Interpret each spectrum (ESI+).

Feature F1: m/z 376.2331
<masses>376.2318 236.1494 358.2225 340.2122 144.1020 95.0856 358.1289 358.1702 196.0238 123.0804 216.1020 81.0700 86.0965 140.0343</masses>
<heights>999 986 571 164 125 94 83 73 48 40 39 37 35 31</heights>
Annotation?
Tentatively the lipid LDGTS 8:1;O (C18H33NO7, [M+H]+). Estimated probability 0.64. Eluted at 3.6 min.
Peaks: 95.0856 C7H11+; 144.1020 C7H14NO2+; 236.1494 C10H22NO5+ (C8H12O2 lost); 340.2122 C18H30NO5+ (2 H2O lost); 358.2225 C18H32NO6+ (H2O lost); 376.2318 precursor

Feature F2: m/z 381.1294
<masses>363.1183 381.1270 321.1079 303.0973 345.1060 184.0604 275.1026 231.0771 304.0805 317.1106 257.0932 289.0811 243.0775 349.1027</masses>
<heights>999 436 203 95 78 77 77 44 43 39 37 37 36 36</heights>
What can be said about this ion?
Ion C17H21N2O8+, likely [M+H]+ of C17H20N2O8; structure open. Estimated probability 0.79. Eluted at 3.6 min.
Peaks: 184.0604 C8H10NO4+ (C9H11NO4 lost); 231.0771 C12H11N2O3+ (C5H10O5 lost); 275.1026 C14H15N2O4+ (C3H6O4 lost); 303.0973 C15H15N2O5+ (C2H6O3 lost); 304.0805 C15H14NO6+ (C2H7NO2 lost); 321.1079 C15H17N2O6+ (C2H4O2 lost); 363.1183 C17H19N2O7+ (H2O lost); 381.1270 precursor

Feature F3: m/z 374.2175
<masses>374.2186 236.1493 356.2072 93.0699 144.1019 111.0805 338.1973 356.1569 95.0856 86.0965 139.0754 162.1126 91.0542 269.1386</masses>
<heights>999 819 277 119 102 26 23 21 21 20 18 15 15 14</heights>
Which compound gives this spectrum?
Tentatively the lipid LDGTS 8:2;O (C18H31NO7, [M+H]+). Estimated probability 0.53. Eluted at 3.7 min.
Peaks: 93.0699 C7H9+; 144.1019 C7H14NO2+; 236.1493 C10H22NO5+ (C8H10O2 lost); 356.2072 C18H30NO6+ (H2O lost); 374.2186 precursor

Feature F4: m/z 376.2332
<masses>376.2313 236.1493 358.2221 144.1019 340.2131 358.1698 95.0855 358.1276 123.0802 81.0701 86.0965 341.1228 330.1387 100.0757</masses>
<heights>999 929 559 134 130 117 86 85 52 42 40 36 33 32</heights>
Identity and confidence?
Tentatively the lipid LDGTS 8:1;O (C18H33NO7, [M+H]+). Estimated probability 0.63. Eluted at 3.7 min.
Peaks: 81.0701 C6H9+; 86.0965 C5H12N+; 95.0855 C7H11+; 144.1019 C7H14NO2+; 236.1493 C10H22NO5+ (C8H12O2 lost); 358.2221 C18H32NO6+ (H2O lost); 376.2313 precursor

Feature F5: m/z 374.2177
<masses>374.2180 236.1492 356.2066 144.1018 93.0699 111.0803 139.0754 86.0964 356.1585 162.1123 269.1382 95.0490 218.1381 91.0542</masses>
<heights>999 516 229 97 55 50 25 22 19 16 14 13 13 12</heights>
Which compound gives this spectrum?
Tentatively the lipid LDGTS 8:2;O (C18H31NO7, [M+H]+). Estimated probability 0.54. Eluted at 3.8 min.
Peaks: 86.0964 C5H12N+; 93.0699 C7H9+; 111.0803 C7H11O+; 139.0754 C8H11O2+; 144.1018 C7H14NO2+; 236.1492 C10H22NO5+ (C8H10O2 lost); 356.2066 C18H30NO6+ (H2O lost); 374.2180 precursor

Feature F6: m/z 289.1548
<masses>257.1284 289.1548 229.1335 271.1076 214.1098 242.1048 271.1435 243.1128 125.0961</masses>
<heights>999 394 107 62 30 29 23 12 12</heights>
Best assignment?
[M+H]+ of C16H20N2O3; best candidate, uncertain: COC(=O)c1ccc(C)cc1C1=NC(C)(C(C)C)C(=O)N1. Estimated probability 0.62. Eluted at 3.9 min.
Candidates for C16H20N2O3 [M+H]+, with the chance of each: COC(=O)c1ccc(C)cc1C1=NC(C)(C(C)C)C(=O)N1, p=0.62; Imazamethabenz methyl (meta), COC(=O)c1cc(C)ccc1C1=NC(C)(C(C)C)C(=O)N1, p=0.16; Rollipyrrole, C=CC1=C(C)C(=O)NC1(C=C1NC(=O)C(CC)=C1C)OC, p=0.06; CCC1=C(C)C(=O)NC1=Cc1[nH]c(C)c(C(=O)OC)c1C, p=0.04; other, p=0.12
Peaks: 229.1335 C14H17N2O+ (C2H4O2 lost); 257.1284 C15H17N2O2+ (CH4O lost); 289.1548 precursor

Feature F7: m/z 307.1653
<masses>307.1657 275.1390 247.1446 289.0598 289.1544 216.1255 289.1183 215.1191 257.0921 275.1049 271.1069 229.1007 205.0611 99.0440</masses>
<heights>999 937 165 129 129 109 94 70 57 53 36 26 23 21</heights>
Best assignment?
Ion C16H23N2O4+, likely [M+H]+ of C16H22N2O4; structure open. Estimated probability 0.80. Eluted at 3.9 min.
Candidates for C16H22N2O4 [M+H]+, with the chance of each: Diatretol, COC1(CC(C)C)NC(=O)C(O)(Cc2ccccc2)NC1=O, p=0.23; other, p=0.77
Peaks: 216.1255 C13H16N2O+•; 247.1446 C14H19N2O2+ (C2H4O2 lost); 275.1390 C15H19N2O3+ (CH4O lost); 289.1544 C16H21N2O3+ (H2O lost); 307.1657 precursor

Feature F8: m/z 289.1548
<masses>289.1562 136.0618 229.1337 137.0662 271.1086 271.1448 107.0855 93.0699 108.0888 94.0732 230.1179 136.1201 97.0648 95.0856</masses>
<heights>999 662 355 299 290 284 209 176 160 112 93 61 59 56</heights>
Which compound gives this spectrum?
Ion formula C16H21N2O3+; adduct and structure open. A better scan would help confirm this. Eluted at 4.0 min.

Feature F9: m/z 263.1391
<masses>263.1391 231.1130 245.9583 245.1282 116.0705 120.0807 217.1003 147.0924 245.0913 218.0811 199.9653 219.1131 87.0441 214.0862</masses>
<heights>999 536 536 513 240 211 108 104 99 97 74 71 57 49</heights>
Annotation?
Ion C14H19N2O3+, likely [M+H]+ of C14H18N2O3; structure open. Estimated probability 0.81. Eluted at 4.0 min.
Peaks: 87.0441 C4H7O2+ (C10H12N2O lost); 116.0705 C5H10NO2+ (C9H9NO lost); 120.0807 C8H10N+ (C6H9NO3 lost); 147.0924 C9H11N2+ (C5H8O3 lost); 214.0862 C13H12NO2+ (CH7NO lost); 218.0811 C12H12NO3+ (C2H7N lost); 219.1131 C12H15N2O2+ (C2H4O lost); 231.1130 C13H15N2O2+ (CH4O lost); 245.1282 C14H17N2O2+ (H2O lost); 263.1391 precursor

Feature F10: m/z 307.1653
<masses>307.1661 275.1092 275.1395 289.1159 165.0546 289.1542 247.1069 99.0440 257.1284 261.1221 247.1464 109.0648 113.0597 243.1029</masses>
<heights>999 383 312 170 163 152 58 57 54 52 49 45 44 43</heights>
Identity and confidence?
Ion formula C16H23N2O4+; adduct and structure open. A better scan would help confirm this. Estimated probability 0.93. Eluted at 4.1 min.
Peaks: 99.0440 C5H7O2+; 109.0648 C7H9O+ (C9H14N2O3 lost); 113.0597 C6H9O2+ (C10H14N2O2 lost); 165.0546 C9H9O3+ (C7H14N2O lost); 247.1069 C13H15N2O3+ (C3H8O lost); 257.1284 C15H17N2O2+ (CH6O2 lost); 275.1395 C15H19N2O3+ (CH4O lost); 289.1542 C16H21N2O3+ (H2O lost); 307.1661 precursor

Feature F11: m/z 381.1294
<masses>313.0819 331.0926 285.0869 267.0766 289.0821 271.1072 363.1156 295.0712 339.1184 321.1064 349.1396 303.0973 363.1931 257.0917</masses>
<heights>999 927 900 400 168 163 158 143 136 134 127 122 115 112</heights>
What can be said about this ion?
Ion C17H21N2O8+, likely [M+H]+ of C17H20N2O8; structure open. Estimated probability 0.86. Eluted at 4.2 min.
Peaks: 257.0917 C14H13N2O3+ (C3H8O5 lost); 267.0766 C15H11N2O3+ (C2H10O5 lost); 271.1072 C15H15N2O3+ (C2H6O5 lost); 285.0869 C15H13N2O4+ (C2H8O4 lost); 289.0821 C14H13N2O5+ (C3H8O3 lost); 295.0712 C16H11N2O4+ (CH10O4 lost); 303.0973 C15H15N2O5+ (C2H6O3 lost); 313.0819 C16H13N2O5+ (CH8O3 lost); 331.0926 C16H15N2O6+ (CH6O2 lost); 339.1184 C15H19N2O7+ (C2H2O lost)

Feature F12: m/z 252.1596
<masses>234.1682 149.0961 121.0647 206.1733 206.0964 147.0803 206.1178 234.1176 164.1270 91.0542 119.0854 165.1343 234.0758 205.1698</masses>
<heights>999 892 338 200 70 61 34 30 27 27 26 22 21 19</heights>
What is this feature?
Ion formula C14H22NO3+; adduct and structure open. Estimated probability 1.00. Eluted at 4.2 min.
Peaks: 121.0647 C8H9O+ (C6H13NO2 lost); 147.0803 C10H11O+ (C4H11NO2 lost); 149.0961 C10H13O+ (C4H9NO2 lost)

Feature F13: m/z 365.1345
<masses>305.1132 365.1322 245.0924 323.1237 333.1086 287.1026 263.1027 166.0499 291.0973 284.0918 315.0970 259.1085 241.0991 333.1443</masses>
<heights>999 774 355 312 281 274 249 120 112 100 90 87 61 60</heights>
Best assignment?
Ion C17H21N2O7+, likely [M+H]+ of C17H20N2O7; structure open. Estimated probability 0.84. Eluted at 4.3 min.
Peaks: 166.0499 C8H8NO3+ (C9H13NO4 lost); 245.0924 C13H13N2O3+ (C4H8O4 lost); 259.1085 C14H15N2O3+ (C3H6O4 lost); 263.1027 C13H15N2O4+ (C4H6O3 lost); 284.0918 C16H14NO4+ (CH7NO3 lost); 287.1026 C15H15N2O4+ (C2H6O3 lost); 291.0973 C14H15N2O5+ (C3H6O2 lost); 305.1132 C15H17N2O5+ (C2H4O2 lost); 315.0970 C16H15N2O5+ (CH6O2 lost); 323.1237 C15H19N2O6+ (C2H2O lost); 333.1086 C16H17N2O6+ (CH4O lost); 365.1322 precursor

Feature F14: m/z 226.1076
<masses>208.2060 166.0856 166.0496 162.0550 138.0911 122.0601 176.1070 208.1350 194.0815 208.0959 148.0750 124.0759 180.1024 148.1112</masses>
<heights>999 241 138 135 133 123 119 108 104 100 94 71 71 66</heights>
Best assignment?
Ion C11H16NO4+, likely [M+H]+ of C11H15NO4; structure open. Eluted at 4.8 min.

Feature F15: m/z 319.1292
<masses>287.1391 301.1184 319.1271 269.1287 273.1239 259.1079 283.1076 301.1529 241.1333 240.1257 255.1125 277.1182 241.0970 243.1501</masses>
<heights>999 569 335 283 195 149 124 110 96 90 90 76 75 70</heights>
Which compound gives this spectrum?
Tentative composition C16H19N2O5+. Eluted at 4.8 min.

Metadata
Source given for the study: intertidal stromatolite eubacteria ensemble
Instrument: Q Exactive
Material: pool water (dissolved organic matter)
Site: S7
Method: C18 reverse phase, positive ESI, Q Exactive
Setting: stromatolite barrage pool
Project: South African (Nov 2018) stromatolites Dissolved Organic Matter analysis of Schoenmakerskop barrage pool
